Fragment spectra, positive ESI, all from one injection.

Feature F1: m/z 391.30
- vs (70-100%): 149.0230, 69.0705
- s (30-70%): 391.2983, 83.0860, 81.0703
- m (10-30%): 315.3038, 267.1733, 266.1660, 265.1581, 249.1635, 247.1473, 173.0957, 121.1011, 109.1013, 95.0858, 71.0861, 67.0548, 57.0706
Low-mass fragments fit 109.1013 C8H13+, 95.0858 C7H11+. No formula scored well. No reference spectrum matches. Observed at 58.8 min.

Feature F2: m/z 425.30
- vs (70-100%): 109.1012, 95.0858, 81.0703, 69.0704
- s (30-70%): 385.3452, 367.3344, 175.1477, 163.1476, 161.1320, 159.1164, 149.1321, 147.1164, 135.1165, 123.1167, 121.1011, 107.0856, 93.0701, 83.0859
Low-mass fragments fit 163.1476 C12H19+, 161.1320 C12H17+, 159.1164 C12H15+, 149.1321 C11H17+, 147.1164 C11H15+, 135.1165 C10H15+, 123.1167 C9H15+, 109.1012 C8H13+, 107.0856 C8H11+, 95.0858 C7H11+, 93.0701 C7H9+. No formula scored well. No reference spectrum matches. Observed at 58.8 min.

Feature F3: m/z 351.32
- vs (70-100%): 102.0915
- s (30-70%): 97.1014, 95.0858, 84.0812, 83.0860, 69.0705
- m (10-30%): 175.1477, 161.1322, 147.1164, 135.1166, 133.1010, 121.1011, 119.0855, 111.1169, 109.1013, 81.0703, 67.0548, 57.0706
Low-mass fragments fit 147.1164 C11H15+, 135.1166 C10H15+, 133.1010 C10H13+, 119.0855 C9H11+, 111.1169 C8H15+, 109.1013 C8H13+, 102.0915 C5H12NO+, 97.1014 C7H13+, 95.0858 C7H11+. No formula scored well. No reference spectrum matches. Observed at 58.8 min.

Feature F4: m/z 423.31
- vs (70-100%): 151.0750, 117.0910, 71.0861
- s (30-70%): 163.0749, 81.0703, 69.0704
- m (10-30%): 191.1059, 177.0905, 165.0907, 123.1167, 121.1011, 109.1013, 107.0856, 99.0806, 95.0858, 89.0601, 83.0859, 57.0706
Low-mass fragments fit 165.0907 C10H13O2+, 123.1167 C9H15+, 117.0910 C6H13O2+, 109.1013 C8H13+, 107.0856 C8H11+, 99.0806 C6H11O+, 95.0858 C7H11+, 89.0601 C4H9O2+. Commonly read as 89.0601 (polyethylene glycol unit), though other structures fit. No formula scored well. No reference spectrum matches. Observed at 58.8 min.

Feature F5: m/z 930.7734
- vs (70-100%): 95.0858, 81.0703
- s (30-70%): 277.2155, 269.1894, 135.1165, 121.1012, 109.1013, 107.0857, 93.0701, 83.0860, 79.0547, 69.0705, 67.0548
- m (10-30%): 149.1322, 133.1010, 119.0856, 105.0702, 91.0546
Low-mass fragments fit 149.1322 C11H17+, 135.1165 C10H15+, 133.1010 C10H13+, 119.0856 C9H11+, 109.1013 C8H13+, 107.0857 C8H11+, 105.0702 C8H9+, 95.0858 C7H11+, 93.0701 C7H9+. No formula scored well. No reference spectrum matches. Observed at 58.8 min.

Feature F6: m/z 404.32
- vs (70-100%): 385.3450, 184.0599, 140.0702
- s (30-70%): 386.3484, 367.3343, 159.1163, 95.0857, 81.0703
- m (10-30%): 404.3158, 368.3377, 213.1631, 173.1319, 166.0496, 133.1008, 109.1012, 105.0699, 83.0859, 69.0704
Low-mass fragments fit 173.1319 C13H17+, 159.1163 C12H15+, 140.0702 C7H10NO2+, 133.1008 C10H13+, 109.1012 C8H13+, 105.0699 C8H9+, 95.0857 C7H11+, 83.0859 C6H11+. No formula scored well. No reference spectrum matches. Observed at 58.7 min.

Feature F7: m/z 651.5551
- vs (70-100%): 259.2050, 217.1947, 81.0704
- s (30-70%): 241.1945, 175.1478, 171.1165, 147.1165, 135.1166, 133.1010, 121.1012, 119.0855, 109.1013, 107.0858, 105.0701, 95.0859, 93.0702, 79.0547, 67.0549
Low-mass fragments fit 171.1165 C13H15+, 147.1165 C11H15+, 135.1166 C10H15+, 133.1010 C10H13+, 119.0855 C9H11+, 109.1013 C8H13+, 107.0858 C8H11+, 105.0701 C8H9+, 95.0859 C7H11+, 93.0702 C7H9+. No formula scored well. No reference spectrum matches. Observed at 58.8 min.

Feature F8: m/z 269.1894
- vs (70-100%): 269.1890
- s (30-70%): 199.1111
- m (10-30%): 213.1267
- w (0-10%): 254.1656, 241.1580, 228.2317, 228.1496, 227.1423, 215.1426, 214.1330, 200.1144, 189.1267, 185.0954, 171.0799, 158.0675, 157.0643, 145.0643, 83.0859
Low-mass fragments fit 171.0799 C12H11O+, 157.0643 C11H9O+. No formula scored well. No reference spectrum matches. Observed at 58.7 min.

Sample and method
Sample origin: Aspergillus wentii
Instrument: Q Exactive
Dataset: FAC-MS A terreus
Tags: FAC-MS
